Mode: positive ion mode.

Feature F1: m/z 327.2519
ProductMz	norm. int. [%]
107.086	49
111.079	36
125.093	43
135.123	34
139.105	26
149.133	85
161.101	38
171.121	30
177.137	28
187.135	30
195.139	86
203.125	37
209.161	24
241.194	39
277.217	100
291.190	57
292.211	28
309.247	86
Ion formula probably C19H35O4+. Some main peaks are unassigned, so the spectrum may be mixed. tR 4.8 min.

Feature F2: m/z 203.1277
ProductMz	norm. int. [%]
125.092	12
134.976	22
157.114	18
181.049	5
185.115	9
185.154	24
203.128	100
Ion formula probably C10H19O4+. This scan alone may not settle the call. tR 4.9 min.

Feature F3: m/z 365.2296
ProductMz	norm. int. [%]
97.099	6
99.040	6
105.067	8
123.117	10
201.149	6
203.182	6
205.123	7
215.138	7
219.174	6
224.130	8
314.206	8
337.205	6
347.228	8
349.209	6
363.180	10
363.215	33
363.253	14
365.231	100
Losses from the precursor: C6H10O4 to 219.174. Low-mass fragments fit 123.117 C9H15+. tR 5.1 min.

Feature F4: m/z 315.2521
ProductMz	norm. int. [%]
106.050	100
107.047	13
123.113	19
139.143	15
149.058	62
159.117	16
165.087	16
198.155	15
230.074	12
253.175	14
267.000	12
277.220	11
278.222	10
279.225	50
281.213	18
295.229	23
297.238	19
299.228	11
Likely formula C18H34O4 ([M+H]+, ion C18H35O4+). Some main peaks are unassigned, so the spectrum may be mixed. tR 5.3 min.

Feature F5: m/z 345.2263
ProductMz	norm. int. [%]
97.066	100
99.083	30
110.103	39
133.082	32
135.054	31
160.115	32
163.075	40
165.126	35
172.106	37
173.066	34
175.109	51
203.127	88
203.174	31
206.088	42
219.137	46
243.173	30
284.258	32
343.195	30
Low-mass fragments fit 97.066 C6H9O+. tR 5.5 min.

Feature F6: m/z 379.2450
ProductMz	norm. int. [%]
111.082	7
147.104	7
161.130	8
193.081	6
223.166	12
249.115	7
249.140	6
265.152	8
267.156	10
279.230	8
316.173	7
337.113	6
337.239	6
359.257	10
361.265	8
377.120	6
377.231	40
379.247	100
Ion formula probably C20H36NaO5+. Another ion of the same compound would help confirm this. tR 5.5 min.

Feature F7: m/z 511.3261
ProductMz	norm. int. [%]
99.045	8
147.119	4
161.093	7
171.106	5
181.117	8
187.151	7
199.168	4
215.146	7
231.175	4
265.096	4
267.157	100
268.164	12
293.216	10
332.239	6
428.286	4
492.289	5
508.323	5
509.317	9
Tentatively Diethyl azelate, CCOC(=O)CCCCCCCC(=O)OCC (C13H24O4, [2M+Na]+). Another ion of the same compound would help confirm this. Confidence 0.70. tR 5.7 min.
Assigned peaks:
- 267.157: C13H24NaO4+
- 231.175: C16H23O+
- 199.168: C12H23O2+
- 161.093: C9H14NaO+
- 99.045: C5H7O2+

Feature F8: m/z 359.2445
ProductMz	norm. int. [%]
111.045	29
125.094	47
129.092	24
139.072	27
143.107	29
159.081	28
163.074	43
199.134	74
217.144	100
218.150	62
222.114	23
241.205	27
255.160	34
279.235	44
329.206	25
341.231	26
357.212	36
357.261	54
Tentative formulas, best first: C19H35O6+ (score 0.50, explains 57%). Low-mass fragments fit 129.092 C7H13O2+, 111.045 C6H7O2+. tR 5.8 min.

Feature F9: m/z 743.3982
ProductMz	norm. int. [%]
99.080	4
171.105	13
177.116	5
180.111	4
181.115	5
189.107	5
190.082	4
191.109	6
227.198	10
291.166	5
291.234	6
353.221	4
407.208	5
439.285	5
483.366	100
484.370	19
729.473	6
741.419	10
Likely the lipid PI 25:1;O2 (C34H63O15P, [M+H]+). Confidence 0.83. tR 6.3 min.
Assigned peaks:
- 483.366: C28H51O6+
- 439.285: C21H44O7P+
- 407.208: C22H31O7+
- 291.234: C19H31O2+
- 99.080: C6H11O+

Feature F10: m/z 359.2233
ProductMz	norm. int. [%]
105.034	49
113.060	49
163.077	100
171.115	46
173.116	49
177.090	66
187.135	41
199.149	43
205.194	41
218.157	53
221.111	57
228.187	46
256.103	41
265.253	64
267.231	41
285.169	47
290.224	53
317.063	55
Low-mass fragments fit 113.060 C6H9O2+. tR 6.4 min.

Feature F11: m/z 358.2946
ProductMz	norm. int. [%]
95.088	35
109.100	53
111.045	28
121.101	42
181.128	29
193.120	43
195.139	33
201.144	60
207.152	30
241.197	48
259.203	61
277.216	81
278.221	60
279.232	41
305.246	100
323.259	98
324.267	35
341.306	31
Ion formula probably C20H40NO4+. Some main peaks are unassigned, so the spectrum may be mixed. tR 6.5 min.

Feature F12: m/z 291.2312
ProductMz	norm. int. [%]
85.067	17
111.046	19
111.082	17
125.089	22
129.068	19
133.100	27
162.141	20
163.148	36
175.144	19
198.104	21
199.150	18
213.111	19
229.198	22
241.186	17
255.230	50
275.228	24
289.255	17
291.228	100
Tentative formulas, best first: C19H31O2+ (score 0.49, explains 29%). tR 6.5 min.

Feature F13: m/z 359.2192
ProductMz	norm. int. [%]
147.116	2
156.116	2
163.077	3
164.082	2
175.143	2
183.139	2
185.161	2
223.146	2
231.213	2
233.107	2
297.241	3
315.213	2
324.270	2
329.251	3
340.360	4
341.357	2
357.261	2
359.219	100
Ion formula probably C20H32NaO4+. This scan alone may not settle the call. tR 7.0 min.

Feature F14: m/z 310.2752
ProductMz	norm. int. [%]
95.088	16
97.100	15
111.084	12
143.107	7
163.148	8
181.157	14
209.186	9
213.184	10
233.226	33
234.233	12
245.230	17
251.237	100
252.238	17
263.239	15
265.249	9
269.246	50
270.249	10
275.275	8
Ion formula probably C19H36NO2+. Confidence 0.54. tR 7.5 min.
Assigned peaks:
- 269.246: C17H33O2+
- 263.239: C18H31O+
- 251.237: C17H31O+
- 233.226: C17H29+
- 213.184: C13H25O2+
- 181.157: C12H21O+
- 163.148: C12H19+
- 143.107: C8H15O2+
- 97.100: C7H13+

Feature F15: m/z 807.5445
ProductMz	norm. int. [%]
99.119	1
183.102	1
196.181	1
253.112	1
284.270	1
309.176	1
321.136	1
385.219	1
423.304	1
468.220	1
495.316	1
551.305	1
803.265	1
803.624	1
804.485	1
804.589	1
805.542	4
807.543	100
Ion formula C40H80NaO14+; adduct and structure open. Another ion of the same compound would help confirm this. tR 7.5 min.

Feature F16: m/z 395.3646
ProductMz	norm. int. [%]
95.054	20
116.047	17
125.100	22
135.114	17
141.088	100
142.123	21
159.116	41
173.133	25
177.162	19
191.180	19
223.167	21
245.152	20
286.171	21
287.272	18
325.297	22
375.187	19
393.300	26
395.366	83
Ion formula probably C29H47+. Another ion of the same compound would help confirm this. Some main peaks are unassigned, so the spectrum may be mixed. tR 7.9 min.

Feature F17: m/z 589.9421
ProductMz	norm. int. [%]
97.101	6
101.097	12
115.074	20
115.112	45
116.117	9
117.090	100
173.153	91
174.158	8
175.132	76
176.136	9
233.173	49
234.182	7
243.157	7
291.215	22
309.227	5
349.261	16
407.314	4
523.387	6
Low-mass fragments fit 101.097 C6H13O+, 97.101 C7H13+. tR 8.8 min.

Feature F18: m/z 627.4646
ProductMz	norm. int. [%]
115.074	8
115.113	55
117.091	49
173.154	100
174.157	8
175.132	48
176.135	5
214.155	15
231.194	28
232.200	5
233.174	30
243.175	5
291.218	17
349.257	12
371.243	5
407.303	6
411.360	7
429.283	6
Ion formula probably C32H67O11+. Confidence 0.59. tR 9.0 min.
Assigned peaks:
- 407.303: C21H43O7+
- 349.257: C18H37O6+
- 291.218: C15H31O5+
- 243.175: C17H23O+
- 233.174: C12H25O4+
- 231.194: C13H27O3+
- 175.132: C9H19O3+
- 173.154: C10H21O2+
- 117.091: C6H13O2+
- 115.113: C7H15O+
- 115.074: C6H11O2+

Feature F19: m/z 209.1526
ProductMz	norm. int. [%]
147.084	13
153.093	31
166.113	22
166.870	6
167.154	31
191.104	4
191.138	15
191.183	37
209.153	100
Ion formula probably C13H21O2+. Some main peaks are unassigned, so the spectrum may be mixed. tR 9.1 min.

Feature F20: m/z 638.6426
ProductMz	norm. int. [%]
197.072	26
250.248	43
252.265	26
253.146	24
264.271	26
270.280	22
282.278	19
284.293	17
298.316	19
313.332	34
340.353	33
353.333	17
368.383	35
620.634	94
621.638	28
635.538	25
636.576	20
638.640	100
Likely the lipid Cer 41:0;O2 (C41H83NO3, [M+H]+). tR 9.8 min.

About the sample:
Organism: Homo sapiens
MS platform: maXis
Preparation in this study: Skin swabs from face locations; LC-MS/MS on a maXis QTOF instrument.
Time: day 1, 8 hours after first use
Material: facial skin swab
Treatment: Colgate facial cleanser
Project: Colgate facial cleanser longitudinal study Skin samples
